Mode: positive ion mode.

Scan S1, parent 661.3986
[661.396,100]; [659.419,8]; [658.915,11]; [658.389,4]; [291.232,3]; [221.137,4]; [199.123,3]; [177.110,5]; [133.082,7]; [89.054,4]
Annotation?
Tentative composition C30H61O15+. Retention time: 4.6 min.

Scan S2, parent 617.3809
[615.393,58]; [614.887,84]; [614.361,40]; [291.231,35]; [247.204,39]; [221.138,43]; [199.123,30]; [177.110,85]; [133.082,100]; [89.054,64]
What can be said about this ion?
Tentative composition C28H57O14+. A better scan would help confirm this. Retention time: 4.6 min.

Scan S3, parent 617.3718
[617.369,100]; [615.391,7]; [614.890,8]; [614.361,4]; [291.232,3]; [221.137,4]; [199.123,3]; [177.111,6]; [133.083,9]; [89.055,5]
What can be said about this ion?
Tentative composition C28H57O14+. A better scan would help confirm this. Retention time: 4.7 min.

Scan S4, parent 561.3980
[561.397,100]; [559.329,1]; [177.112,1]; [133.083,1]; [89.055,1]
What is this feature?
C28H58NaO9+; most likely C28H58O9 as [M+Na]+. No structure assigned. Retention time: 4.7 min.

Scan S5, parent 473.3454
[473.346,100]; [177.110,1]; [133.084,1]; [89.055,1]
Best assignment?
Tentatively 2,2-dicyclohexyl-1,4,7,10,13,16,19-heptaoxacyclohenicosane, C1CCC(C2(C3CCCCC3)COCCOCCOCCOCCOCCOCCO2)CC1 (C26H48O7, [M+H]+). A better scan would help confirm this. (p = 0.63). Retention time: 4.7 min.
Possible structures for C26H48O7 [M+H]+ (probability): 2,2-dicyclohexyl-1,4,7,10,13,16,19-heptaoxacyclohenicosane, C1CCC(C2(C3CCCCC3)COCCOCCOCCOCCOCCOCCO2)CC1, p=0.63 | not listed, p=0.37

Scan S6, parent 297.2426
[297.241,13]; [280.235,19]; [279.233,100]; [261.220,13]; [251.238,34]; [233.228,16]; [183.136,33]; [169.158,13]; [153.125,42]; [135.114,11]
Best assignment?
Precursor loses H2O to 279.233, 2 H2O to 261.220, CH2O2 to 251.238. C18H33O3+; most likely C18H32O3 as [M+H]+. No structure assigned. (p = 0.85). Retention time: 4.7 min.

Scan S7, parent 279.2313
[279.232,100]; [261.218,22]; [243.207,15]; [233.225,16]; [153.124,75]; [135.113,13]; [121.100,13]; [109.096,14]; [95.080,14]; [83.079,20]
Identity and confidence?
Precursor loses H2O to 261.218, 2 H2O to 243.207, CH2O2 to 233.225. The ion is C18H31O2+. Retention time: 4.7 min.

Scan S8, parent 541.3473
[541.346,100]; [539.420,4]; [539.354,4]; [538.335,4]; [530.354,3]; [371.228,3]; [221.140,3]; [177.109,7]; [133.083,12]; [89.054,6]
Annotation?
No annotation. Retention time: 4.8 min.

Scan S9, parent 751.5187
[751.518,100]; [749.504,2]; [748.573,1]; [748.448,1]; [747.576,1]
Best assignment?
The ion is C37H76NaO13+. This ion alone may not settle the call. Retention time: 4.8 min.

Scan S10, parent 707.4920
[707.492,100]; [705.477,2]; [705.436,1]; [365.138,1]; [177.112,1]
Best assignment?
The ion is C35H72NaO12+. This ion alone may not settle the call. Retention time: 4.8 min.

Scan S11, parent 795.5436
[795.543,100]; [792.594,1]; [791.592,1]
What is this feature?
Tentative composition C39H80NaO14+. This ion alone may not settle the call. Retention time: 4.8 min.

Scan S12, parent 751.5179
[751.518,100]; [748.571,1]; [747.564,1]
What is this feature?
The ion is C37H76NaO13+. This ion alone may not settle the call. Retention time: 4.8 min.

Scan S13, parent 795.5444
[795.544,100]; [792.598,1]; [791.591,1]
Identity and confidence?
Tentative composition C39H80NaO14+. This ion alone may not settle the call. Retention time: 4.8 min.

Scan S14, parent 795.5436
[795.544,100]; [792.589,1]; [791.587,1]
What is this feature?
Tentative composition C39H80NaO14+. This ion alone may not settle the call. Retention time: 4.8 min.

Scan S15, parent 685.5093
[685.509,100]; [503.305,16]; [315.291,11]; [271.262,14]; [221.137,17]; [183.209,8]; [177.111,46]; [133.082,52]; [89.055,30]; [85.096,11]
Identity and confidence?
Tentative composition C35H73O12+. A better scan would help confirm this. Retention time: 4.8 min.

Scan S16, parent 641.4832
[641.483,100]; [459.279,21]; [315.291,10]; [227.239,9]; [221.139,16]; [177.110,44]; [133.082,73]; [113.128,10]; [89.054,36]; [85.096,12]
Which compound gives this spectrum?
Tentative composition C33H69O11+. A better scan would help confirm this. Retention time: 4.8 min.

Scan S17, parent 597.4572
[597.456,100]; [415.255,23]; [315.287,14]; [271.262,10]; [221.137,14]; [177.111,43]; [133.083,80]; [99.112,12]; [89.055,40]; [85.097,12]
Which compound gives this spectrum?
C31H65O10+; most likely C31H64O10 as [M+H]+. No structure assigned. Retention time: 4.8 min.

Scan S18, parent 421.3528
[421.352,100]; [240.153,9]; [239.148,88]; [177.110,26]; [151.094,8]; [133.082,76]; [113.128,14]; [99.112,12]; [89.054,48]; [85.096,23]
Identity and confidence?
The ion is C23H49O6+. A better scan would help confirm this. Retention time: 4.9 min.

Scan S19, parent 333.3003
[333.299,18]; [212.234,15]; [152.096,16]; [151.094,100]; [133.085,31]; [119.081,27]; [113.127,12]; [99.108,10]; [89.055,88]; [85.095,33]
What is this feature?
C19H41O4+; most likely C19H40O4 as [M+H]+. No structure assigned. Some main peaks are unassigned, so the spectrum may be mixed. Retention time: 4.9 min.

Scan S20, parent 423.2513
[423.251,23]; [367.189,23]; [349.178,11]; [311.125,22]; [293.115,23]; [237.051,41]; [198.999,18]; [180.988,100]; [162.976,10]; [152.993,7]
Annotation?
Precursor loses C4H8 to 367.189. Likely dibutyl 2-dibutoxyphosphorylbutanedioate, CCCCOC(=O)CC(C(=O)OCCCC)P(=O)(OCCCC)OCCCC (C20H39O7P, [M+H]+). (p = 0.76). Retention time: 4.9 min.
Possible structures for C20H39O7P [M+H]+ (probability): dibutyl 2-dibutoxyphosphorylbutanedioate, CCCCOC(=O)CC(C(=O)OCCCC)P(=O)(OCCCC)OCCCC, p=0.76 | not listed, p=0.24

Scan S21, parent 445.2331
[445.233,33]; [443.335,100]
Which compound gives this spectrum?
The ion is C20H39NaO7P+. This ion alone may not settle the call. Some main peaks are unassigned, so the spectrum may be mixed. Retention time: 4.9 min.

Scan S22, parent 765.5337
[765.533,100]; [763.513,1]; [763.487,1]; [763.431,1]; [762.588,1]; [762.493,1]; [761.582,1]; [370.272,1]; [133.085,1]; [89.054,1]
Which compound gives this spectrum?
Tentative composition C42H79NaO8P+. This ion alone may not settle the call. Retention time: 5.0 min.

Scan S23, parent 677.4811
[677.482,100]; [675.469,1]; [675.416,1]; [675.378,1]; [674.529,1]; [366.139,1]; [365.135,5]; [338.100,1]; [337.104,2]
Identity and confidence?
Tentative composition C34H70NaO11+. This ion alone may not settle the call. Retention time: 5.0 min.

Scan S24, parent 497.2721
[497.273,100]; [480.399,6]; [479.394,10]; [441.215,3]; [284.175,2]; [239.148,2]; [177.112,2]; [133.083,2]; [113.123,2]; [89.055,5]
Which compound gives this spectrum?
The ion is C24H42NaO9+. This ion alone may not settle the call. Retention time: 5.1 min.

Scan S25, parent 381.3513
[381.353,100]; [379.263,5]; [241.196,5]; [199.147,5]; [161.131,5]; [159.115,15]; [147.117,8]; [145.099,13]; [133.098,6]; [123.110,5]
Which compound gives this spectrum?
Tentative composition C28H45+. Retention time: 5.1 min.

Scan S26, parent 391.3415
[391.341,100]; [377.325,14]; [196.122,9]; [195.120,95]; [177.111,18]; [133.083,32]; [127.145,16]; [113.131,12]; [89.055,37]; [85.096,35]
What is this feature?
Tentative composition C22H47O5+. (p = 0.65). Retention time: 5.1 min.
Possible structures for C22H46O5 [M+H]+ (probability): 2-[2-[2-(2-tetradecoxyethoxy)ethoxy]ethoxy]ethanol, CCCCCCCCCCCCCCOCCOCCOCCOCCO, p=0.43 | 2-[2-[2-(2-tetradecan-6-yloxyethoxy)ethoxy]ethoxy]ethanol, CCCCCCCCC(CCCCC)OCCOCCOCCOCCO, p=0.03 | not listed, p=0.54

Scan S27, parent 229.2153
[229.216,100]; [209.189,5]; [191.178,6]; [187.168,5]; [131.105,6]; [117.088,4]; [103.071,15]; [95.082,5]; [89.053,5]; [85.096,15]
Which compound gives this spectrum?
Precursor loses C3H6 to 187.168. The ion is C14H29O2+. A better scan would help confirm this. Retention time: 5.1 min.

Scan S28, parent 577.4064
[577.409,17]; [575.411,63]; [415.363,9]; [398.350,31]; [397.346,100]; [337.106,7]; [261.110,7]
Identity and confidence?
Precursor loses C6H12O6 to 397.346. Tentative composition C34H57O7+. A better scan would help confirm this. (p = 0.78). Retention time: 5.1 min.
Possible structures for C34H56O7 [M+H]+ (probability): CC1CCC2(CC3CC4C5CCC6CC(OC7OC(CO)C(O)C(O)C7O)CCC6(C)C5CCC4(C)C3C2C)OC1, p=0.16 | CC(C)C(C)CCC(C)C1CCC2C3CC=C4CC(OC5OC(CO)C(O)C(O)C5O)CCC4(C)C3C(=O)CC12C, p=0.10 | not listed, p=0.74

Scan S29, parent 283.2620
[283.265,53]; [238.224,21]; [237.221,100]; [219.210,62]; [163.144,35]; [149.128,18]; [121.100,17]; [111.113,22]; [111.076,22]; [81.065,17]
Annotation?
Precursor loses C2H6O to 237.221. The ion is C18H35O2+. A better scan would help confirm this. Retention time: 5.1 min.

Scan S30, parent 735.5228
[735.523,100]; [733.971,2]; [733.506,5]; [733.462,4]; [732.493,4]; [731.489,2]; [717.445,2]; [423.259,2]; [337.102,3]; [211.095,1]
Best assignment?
Tentative composition C37H76NaO12+. This ion alone may not settle the call. Retention time: 5.1 min.

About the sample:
Sample origin: Homo sapiens
Instrument: maXis
Sample: clinical group: healthy; material: skin
Title: DrugMetabolism
